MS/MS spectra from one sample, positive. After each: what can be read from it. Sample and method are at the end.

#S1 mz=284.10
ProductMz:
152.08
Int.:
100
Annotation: Ion formula probably C10H14N5O5+. This spectrum alone may not be enough to confirm it. RT = 13.5 min CE 35.

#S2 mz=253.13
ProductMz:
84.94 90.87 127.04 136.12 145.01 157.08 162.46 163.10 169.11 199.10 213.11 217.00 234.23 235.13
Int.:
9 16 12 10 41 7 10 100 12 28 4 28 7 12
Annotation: Ion formula probably C10H21O7+. This spectrum alone may not be enough to confirm it. RT = 13.7 min CE 35.

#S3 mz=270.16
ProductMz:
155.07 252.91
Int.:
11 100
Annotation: Ion formula probably C10H24NO7+. This spectrum alone may not be enough to confirm it. RT = 13.6 min CE 35.

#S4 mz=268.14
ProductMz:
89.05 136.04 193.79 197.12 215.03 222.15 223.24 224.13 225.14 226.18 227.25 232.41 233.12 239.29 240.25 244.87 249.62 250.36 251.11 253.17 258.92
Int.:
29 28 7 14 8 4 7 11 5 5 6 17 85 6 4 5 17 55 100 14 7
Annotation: Ion formula probably C10H22NO7+. This spectrum alone may not be enough to confirm it. RT = 13.7 min CE 35.

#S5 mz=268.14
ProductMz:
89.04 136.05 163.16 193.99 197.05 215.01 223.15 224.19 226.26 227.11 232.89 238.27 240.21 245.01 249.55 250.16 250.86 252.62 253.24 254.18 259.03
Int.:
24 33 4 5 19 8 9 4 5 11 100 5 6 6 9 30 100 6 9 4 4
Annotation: Ion formula probably C10H22NO7+. This spectrum alone may not be enough to confirm it. RT = 13.6 min CE 35.

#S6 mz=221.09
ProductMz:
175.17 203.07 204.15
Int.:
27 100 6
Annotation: Ion formula probably C11H13N2O3+. This spectrum alone may not be enough to confirm it. RT = 13.8 min CE 35.

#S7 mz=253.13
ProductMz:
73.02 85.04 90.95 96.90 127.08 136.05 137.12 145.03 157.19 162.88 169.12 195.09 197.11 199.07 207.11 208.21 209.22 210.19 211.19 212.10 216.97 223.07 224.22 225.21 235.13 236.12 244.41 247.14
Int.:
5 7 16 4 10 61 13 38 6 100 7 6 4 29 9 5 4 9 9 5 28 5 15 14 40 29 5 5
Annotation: Ion formula probably C10H21O7+. This spectrum alone may not be enough to confirm it. RT = 13.6 min CE 35.

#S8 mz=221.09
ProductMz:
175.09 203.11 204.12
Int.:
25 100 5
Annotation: Ion formula probably C11H13N2O3+. This spectrum alone may not be enough to confirm it. RT = 13.8 min CE 35.

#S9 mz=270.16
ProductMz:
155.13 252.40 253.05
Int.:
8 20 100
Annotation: Ion formula probably C10H24NO7+. This spectrum alone may not be enough to confirm it. RT = 13.6 min CE 35.

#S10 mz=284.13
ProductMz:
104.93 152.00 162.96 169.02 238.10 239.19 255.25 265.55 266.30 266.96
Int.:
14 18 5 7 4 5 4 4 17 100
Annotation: Ion formula probably C11H18N5O4+. This spectrum alone may not be enough to confirm it. RT = 13.7 min CE 35.

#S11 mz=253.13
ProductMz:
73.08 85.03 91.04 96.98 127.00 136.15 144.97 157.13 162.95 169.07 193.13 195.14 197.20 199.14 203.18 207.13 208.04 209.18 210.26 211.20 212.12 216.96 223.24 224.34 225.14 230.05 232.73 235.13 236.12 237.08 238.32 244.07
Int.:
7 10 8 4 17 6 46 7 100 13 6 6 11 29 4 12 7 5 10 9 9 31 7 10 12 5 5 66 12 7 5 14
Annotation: Ion formula probably C10H21O7+. This spectrum alone may not be enough to confirm it. RT = 13.7 min CE 35.

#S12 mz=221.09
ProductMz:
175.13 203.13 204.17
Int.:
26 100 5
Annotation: Ion formula probably C11H13N2O3+. This spectrum alone may not be enough to confirm it. RT = 13.8 min CE 35.

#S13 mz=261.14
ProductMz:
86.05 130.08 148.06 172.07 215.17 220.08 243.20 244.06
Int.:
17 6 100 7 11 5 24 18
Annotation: Ion formula probably C11H21N2O5+. This spectrum alone may not be enough to confirm it. RT = 13.8 min CE 35.
Candidates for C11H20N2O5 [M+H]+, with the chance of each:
  30% gamma-Glutamylleucine, CC(C)CC(NC(=O)CCC(N)C(=O)O)C(=O)O
  10% gamma-Glu-Ile, CCC(C)C(NC(=O)CCC(N)C(=O)O)C(=O)O
  60% other

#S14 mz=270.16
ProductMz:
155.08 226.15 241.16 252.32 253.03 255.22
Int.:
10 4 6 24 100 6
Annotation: Ion formula probably C10H24NO7+. This spectrum alone may not be enough to confirm it. RT = 13.7 min CE 35.

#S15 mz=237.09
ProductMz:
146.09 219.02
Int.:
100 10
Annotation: Ion formula probably C11H13N2O4+. This spectrum alone may not be enough to confirm it. RT = 13.8 min CE 35.
Candidates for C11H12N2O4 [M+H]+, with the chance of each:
  25% 3-(3-hydroxy-2-oxo-2,3-dihydro-1H-indol-3-yl)-alanine, NC(CC1(O)C(=O)Nc2ccccc21)C(=O)O
  4% O=C(O)C(Cc1c[nH]c2ccc(O)cc12)NO
  3% Formylkynurenine, NC(CC(=O)c1ccccc1NC=O)C(=O)O
  68% other

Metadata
Listed for the study as a whole: Medicago truncatula, blank sample
Acquired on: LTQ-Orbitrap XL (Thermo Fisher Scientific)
Sample: tissue: shoot; organism: Medicago truncatula; cultivar: Jemalong A17; treatment: Unlabeled
Dataset: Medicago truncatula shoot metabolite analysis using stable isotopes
